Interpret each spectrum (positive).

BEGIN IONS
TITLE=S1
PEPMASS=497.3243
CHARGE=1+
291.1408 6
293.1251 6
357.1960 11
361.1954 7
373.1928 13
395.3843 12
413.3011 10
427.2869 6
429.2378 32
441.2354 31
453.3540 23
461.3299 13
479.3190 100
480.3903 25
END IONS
The ion is C31H45O5+. This scan alone may not settle the call. Some main peaks are unassigned, so the spectrum may be mixed. It comes off at 9.1 min.

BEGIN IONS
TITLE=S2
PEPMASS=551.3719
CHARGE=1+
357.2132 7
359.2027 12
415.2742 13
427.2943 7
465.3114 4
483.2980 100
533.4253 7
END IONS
Ion formula probably C35H51O5+. This scan alone may not settle the call. Some main peaks are unassigned, so the spectrum may be mixed. It comes off at 9.0 min.

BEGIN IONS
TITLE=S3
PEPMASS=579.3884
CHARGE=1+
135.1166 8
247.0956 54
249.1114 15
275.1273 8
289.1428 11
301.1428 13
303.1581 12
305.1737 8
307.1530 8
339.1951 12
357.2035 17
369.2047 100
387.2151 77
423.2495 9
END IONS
Low-mass fragments fit 135.1166 C10H15+. It comes off at 9.0 min.

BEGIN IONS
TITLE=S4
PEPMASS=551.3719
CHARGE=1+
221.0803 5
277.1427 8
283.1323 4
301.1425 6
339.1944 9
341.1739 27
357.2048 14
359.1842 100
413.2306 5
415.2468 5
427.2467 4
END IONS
Ion C35H51O5+, likely [M+H]+ of C35H50O5; structure open. Likely class: Prenol lipids. Confidence 0.75. It comes off at 9.0 min.
Peak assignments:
  427.2467: C26H35O5+
  415.2468: C25H35O5+
  413.2306: C25H33O5+
  359.1842: C21H27O5+
  357.2048: C22H29O4+
  341.1739: C21H25O4+
  339.1944: C22H27O3+
  301.1425: C18H21O4+
  283.1323: C18H19O3+
  277.1427: C16H21O4+
  221.0803: C12H13O4+

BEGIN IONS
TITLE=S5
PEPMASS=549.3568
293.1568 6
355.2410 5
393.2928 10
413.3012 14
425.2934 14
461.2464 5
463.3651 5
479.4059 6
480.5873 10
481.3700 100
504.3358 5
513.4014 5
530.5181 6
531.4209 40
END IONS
Ion formula probably C36H45N4O+. This scan alone may not settle the call. Some main peaks are unassigned, so the spectrum may be mixed. It comes off at 9.1 min.

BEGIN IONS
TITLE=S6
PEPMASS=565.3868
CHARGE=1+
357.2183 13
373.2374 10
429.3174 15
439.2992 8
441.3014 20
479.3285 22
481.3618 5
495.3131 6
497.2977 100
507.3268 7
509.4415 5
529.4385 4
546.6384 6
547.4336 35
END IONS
Ion formula probably C36H53O5+. This scan alone may not settle the call. Some main peaks are unassigned, so the spectrum may be mixed. It comes off at 9.2 min.

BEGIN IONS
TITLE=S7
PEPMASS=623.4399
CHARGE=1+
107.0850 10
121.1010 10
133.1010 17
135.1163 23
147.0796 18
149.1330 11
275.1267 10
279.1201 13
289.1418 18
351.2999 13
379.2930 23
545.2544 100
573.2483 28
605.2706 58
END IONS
Low-mass fragments fit 135.1163 C10H15+, 133.1010 C10H13+, 121.1010 C9H13+, 107.0850 C8H11+. It comes off at 9.0 min.

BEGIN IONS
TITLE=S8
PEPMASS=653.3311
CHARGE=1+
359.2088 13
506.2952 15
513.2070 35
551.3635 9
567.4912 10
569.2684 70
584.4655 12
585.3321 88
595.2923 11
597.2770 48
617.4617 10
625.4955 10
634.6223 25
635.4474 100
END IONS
Ion formula probably C33H50N4NaO6S+. This scan alone may not settle the call. Confidence 0.72. It comes off at 8.9 min.
Ranked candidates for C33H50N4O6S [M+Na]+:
  Remikiren, CC(C)(C)S(=O)(=O)CC(Cc1ccccc1)C(=O)NC(Cc1cnc[nH]1)C(=O)NC(CC1CCCCC1)C(O)C(O)C1CC1 0.29
  something else 0.71
Peak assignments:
  569.2684: C31H41N2O6S+

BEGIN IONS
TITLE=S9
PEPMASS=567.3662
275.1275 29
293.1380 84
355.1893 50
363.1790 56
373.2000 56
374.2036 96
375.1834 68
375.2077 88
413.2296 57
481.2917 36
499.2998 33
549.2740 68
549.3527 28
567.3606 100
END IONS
No annotation. It comes off at 9.0 min.

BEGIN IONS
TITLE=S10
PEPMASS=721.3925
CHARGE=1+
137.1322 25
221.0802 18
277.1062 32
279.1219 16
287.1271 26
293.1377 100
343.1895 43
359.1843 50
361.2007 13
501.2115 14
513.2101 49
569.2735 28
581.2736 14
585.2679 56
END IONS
Formula candidates: C42H57O10+, score 0.71. Top candidate: [M+H]+ of C42H56O10. Under C42H57O10+: peaks explained: 585.2679 C32H41O10+, 581.2736 C33H41O9+, 569.2735 C32H41O9+, 513.2101 C28H33O9+, 501.2115 C27H33O9+, 361.2007 C21H29O5+, 359.1843 C21H27O5+, 343.1895 C21H27O4+, 293.1377 C16H21O5+, 287.1271 C17H19O4+, 279.1219 C15H19O5+, 277.1062 C15H17O5+, 221.0802 C12H13O4+, 137.1322 C10H17+. It comes off at 9.1 min.

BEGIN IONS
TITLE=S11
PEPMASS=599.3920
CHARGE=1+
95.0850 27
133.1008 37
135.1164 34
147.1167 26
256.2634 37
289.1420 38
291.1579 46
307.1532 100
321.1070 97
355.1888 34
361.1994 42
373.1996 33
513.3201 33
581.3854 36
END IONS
Ion C36H55O7+, likely [M+H]+ of C36H54O7; structure open. Likely class: Prenol lipids. Confidence 0.87. It comes off at 9.1 min.
Peak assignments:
  513.3201: C31H45O6+
  373.1996: C22H29O5+
  361.1994: C21H29O5+
  355.1888: C22H27O4+
  307.1532: C17H23O5+
  291.1579: C17H23O4+
  289.1420: C17H21O4+
  147.1167: C11H15+
  135.1164: C10H15+
  133.1008: C10H13+
  95.0850: C7H11+

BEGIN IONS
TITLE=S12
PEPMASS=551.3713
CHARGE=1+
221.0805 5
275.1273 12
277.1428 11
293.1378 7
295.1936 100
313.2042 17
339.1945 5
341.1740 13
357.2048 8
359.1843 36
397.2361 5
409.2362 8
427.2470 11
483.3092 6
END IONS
Ion formula probably C35H51O5+. Some main peaks are unassigned, so the spectrum may be mixed. It comes off at 9.2 min.

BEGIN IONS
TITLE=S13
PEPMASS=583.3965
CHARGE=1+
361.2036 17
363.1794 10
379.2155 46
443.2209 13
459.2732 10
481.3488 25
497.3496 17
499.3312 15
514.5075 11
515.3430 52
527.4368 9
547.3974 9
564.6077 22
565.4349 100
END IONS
The ion is C36H55O6+. This scan alone may not settle the call. Some main peaks are unassigned, so the spectrum may be mixed. It comes off at 9.2 min.

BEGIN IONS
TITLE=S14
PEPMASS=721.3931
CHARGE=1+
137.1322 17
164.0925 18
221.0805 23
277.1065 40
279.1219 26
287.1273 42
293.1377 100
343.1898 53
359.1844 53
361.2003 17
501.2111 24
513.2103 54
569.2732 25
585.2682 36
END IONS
Formula candidates: C42H57O10+, score 0.62. Top candidate: [M+H]+ of C42H56O10. Under C42H57O10+: main product ions: 585.2682 C32H41O10+, 569.2732 C32H41O9+, 513.2103 C28H33O9+, 501.2111 C27H33O9+, 361.2003 C21H29O5+, 359.1844 C21H27O5+, 343.1898 C21H27O4+, 293.1377 C16H21O5+, 287.1273 C17H19O4+, 279.1219 C15H19O5+, 277.1065 C15H17O5+, 221.0805 C12H13O4+, 137.1322 C10H17+. It comes off at 9.0 min.

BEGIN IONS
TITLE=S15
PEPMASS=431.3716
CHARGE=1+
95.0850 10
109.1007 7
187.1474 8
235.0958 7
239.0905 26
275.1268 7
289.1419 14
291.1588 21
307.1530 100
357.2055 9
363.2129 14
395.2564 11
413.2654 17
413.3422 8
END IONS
Ion formula probably C25H51O5+. This ion alone may not settle the call. Some main peaks are unassigned, so the spectrum may be mixed. It comes off at 9.0 min.

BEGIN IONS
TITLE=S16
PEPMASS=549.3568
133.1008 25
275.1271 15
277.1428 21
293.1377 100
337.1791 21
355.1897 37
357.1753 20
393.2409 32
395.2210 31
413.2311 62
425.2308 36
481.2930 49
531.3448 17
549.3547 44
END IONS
Ion formula probably C36H45N4O+. This scan alone may not settle the call. Confidence 0.76. It comes off at 9.1 min.
Peak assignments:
  549.3547: C36H45N4O+ precursor
  531.3448: C36H43N4+
  481.2930: C31H37N4O+
  425.2308: C27H29N4O+
  413.2311: C26H29N4O+
  395.2210: C26H27N4+
  355.1897: C23H23N4+
  293.1377: C17H17N4O+
  277.1428: C17H17N4+
  275.1271: C17H15N4+
  133.1008: C10H13+

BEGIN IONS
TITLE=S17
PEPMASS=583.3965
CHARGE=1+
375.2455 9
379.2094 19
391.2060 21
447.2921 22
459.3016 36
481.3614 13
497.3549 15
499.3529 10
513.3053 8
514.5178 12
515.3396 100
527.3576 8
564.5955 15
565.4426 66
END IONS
The ion is C36H55O6+. This scan alone may not settle the call. Some main peaks are unassigned, so the spectrum may be mixed. It comes off at 9.0 min.

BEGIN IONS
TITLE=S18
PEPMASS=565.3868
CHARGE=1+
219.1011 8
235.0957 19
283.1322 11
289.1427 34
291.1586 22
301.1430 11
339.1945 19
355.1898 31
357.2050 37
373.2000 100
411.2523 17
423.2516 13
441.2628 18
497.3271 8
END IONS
Ion formula probably C36H53O5+. Confidence 0.88. It comes off at 9.2 min.
Peak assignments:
  497.3271: C31H45O5+
  441.2628: C27H37O5+
  423.2516: C27H35O4+
  411.2523: C26H35O4+
  373.2000: C22H29O5+
  357.2050: C22H29O4+
  355.1898: C22H27O4+
  339.1945: C22H27O3+
  301.1430: C18H21O4+
  291.1586: C17H23O4+
  289.1427: C17H21O4+
  283.1322: C18H19O3+
  235.0957: C13H15O4+
  219.1011: C13H15O3+

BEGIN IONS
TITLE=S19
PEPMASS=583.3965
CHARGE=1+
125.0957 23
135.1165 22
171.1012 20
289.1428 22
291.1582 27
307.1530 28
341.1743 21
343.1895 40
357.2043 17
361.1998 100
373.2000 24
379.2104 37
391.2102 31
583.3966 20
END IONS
Ion formula probably C36H55O6+. This ion alone may not settle the call. Confidence 0.79. It comes off at 9.2 min.
Peak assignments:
  583.3966: C36H55O6+ precursor
  391.2102: C22H31O6+
  379.2104: C21H31O6+
  373.2000: C22H29O5+
  361.1998: C21H29O5+
  357.2043: C22H29O4+
  343.1895: C21H27O4+
  341.1743: C21H25O4+
  307.1530: C17H23O5+
  291.1582: C17H23O4+
  289.1428: C17H21O4+
  171.1012: C9H15O3+
  135.1165: C10H15+
  125.0957: C8H13O+

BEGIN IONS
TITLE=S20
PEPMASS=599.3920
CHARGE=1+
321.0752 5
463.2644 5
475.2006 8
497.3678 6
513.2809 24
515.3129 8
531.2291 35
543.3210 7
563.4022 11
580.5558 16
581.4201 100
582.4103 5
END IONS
Ion formula probably C36H55O7+. Some main peaks are unassigned, so the spectrum may be mixed. It comes off at 9.1 min.

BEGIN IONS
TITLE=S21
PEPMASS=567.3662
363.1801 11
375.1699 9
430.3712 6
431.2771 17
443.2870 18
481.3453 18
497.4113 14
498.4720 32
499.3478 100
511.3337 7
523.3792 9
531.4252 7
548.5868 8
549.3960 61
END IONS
Ion formula probably C35H51O6+. This scan alone may not settle the call. Some main peaks are unassigned, so the spectrum may be mixed. It comes off at 9.0 min.

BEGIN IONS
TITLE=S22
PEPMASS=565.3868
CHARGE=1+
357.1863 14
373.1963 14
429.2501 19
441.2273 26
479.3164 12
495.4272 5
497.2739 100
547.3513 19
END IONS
Ion formula probably C36H53O5+. This scan alone may not settle the call. Some main peaks are unassigned, so the spectrum may be mixed. It comes off at 9.0 min.

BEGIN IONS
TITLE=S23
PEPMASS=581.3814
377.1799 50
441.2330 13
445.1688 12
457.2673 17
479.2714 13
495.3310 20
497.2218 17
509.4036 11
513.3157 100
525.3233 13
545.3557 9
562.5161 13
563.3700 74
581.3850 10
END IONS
Ion formula probably C36H53O6+. This scan alone may not settle the call. Some main peaks are unassigned, so the spectrum may be mixed. It comes off at 9.1 min.

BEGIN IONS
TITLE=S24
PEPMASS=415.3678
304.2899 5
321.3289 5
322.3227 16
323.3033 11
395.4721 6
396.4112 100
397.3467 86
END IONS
Ion formula probably C25H49O4+. What was isolated is the M+2 isotope of that ion. It comes off at 9.0 min.

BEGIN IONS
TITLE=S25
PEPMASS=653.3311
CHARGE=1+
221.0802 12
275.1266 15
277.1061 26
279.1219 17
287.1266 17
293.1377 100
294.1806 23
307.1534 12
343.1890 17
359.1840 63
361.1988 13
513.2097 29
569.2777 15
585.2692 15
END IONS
Ion formula probably C33H50N4NaO6S+. This scan alone may not settle the call. Confidence 0.70. It comes off at 8.9 min.
Ranked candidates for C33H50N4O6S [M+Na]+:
  Remikiren, CC(C)(C)S(=O)(=O)CC(Cc1ccccc1)C(=O)NC(Cc1cnc[nH]1)C(=O)NC(CC1CCCCC1)C(O)C(O)C1CC1 0.29
  something else 0.71
Peak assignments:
  585.2692: C28H42N4NaO6S+

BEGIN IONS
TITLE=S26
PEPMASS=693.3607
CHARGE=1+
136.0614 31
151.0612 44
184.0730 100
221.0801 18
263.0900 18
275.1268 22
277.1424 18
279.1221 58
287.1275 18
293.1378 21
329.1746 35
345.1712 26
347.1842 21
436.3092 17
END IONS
No confident match or formula. It comes off at 9.2 min.

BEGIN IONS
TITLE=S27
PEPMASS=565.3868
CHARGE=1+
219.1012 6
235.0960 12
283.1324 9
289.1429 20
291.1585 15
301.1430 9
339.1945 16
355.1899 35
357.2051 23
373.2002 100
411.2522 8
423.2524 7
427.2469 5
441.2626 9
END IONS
Ion formula probably C36H53O5+. Likely class: Prenol lipids. Confidence 0.88. It comes off at 9.0 min.
Peak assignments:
  441.2626: C27H37O5+
  427.2469: C26H35O5+
  423.2524: C27H35O4+
  411.2522: C26H35O4+
  373.2002: C22H29O5+
  357.2051: C22H29O4+
  355.1899: C22H27O4+
  339.1945: C22H27O3+
  301.1430: C18H21O4+
  291.1585: C17H23O4+
  289.1429: C17H21O4+
  283.1324: C18H19O3+
  235.0960: C13H15O4+
  219.1012: C13H15O3+

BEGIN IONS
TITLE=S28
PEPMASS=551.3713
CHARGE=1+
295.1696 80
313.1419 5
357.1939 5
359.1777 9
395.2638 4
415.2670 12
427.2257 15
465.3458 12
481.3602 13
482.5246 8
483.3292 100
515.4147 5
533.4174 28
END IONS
Ion formula probably C35H51O5+. This scan alone may not settle the call. It comes off at 9.2 min.

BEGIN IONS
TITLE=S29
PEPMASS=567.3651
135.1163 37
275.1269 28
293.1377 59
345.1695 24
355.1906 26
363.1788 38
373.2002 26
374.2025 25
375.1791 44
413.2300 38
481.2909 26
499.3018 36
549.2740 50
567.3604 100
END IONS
Neutral losses: C5H8 to 499.3018. Low-mass fragments fit 135.1163 C10H15+. It comes off at 9.2 min.

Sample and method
Source given for the study: soil microbial community
Instrument: LTQ Orbitrap Velos Pro
Time: 30 min after wet-up
Treatment: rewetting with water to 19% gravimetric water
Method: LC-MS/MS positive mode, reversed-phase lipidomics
Material: arid grassland soil
Dataset: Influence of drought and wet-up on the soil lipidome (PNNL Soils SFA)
Keywords: soil lipidomics, drought, wet-up
Accession: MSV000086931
